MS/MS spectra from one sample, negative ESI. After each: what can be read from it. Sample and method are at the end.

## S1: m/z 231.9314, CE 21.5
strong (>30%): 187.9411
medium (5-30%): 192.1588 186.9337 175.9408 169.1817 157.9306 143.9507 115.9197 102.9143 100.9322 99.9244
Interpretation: Likely inorganic or metal-containing ion. Estimated probability 0.80. Eluted at 8.3 min.

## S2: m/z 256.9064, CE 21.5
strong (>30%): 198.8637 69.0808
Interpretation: Likely inorganic or metal-containing ion. This scan alone may not settle the call. Estimated probability 0.78. Eluted at 8.3 min.

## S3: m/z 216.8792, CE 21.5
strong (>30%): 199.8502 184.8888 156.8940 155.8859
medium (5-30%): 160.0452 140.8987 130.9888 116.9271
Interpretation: Likely inorganic or metal-containing ion. Estimated probability 0.80. The spectrum may be mixed. Eluted at 8.3 min.

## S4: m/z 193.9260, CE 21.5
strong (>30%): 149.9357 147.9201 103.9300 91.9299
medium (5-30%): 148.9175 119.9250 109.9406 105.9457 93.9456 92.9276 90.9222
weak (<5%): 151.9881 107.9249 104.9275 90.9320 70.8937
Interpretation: Likely inorganic or metal-containing ion. Estimated probability 0.80. Eluted at 8.3 min.

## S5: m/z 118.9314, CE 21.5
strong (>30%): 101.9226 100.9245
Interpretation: Likely inorganic or metal-containing ion. This scan alone may not settle the call. Estimated probability 0.78. The spectrum may be mixed. Eluted at 8.3 min.

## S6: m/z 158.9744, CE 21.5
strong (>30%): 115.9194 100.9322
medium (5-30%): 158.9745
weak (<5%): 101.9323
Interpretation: Likely inorganic or metal-containing ion. Estimated probability 0.80. Eluted at 8.3 min.

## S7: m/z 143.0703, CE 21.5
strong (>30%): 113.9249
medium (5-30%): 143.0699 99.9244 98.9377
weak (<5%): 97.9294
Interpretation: Likely inorganic or metal-containing ion. Estimated probability 0.80. The spectrum may be mixed. Eluted at 8.3 min.

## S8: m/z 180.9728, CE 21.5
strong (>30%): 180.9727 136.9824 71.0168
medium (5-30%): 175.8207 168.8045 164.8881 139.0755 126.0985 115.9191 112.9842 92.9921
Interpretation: Likely inorganic or metal-containing ion. Estimated probability 0.80. Eluted at 8.3 min.

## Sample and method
Organism: Solanum lycopersicum
Mass spectrometer: Thermo Q Exactive Plus Orbitrap
Study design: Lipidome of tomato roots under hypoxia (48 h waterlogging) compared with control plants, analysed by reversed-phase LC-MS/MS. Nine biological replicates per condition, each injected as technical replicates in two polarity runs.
Method: C30 reversed phase, negative mode
Material: roots
Strain: Moneymaker
Extract: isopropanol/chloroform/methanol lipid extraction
Treatment: hypoxia (48 h waterlogging)
Title: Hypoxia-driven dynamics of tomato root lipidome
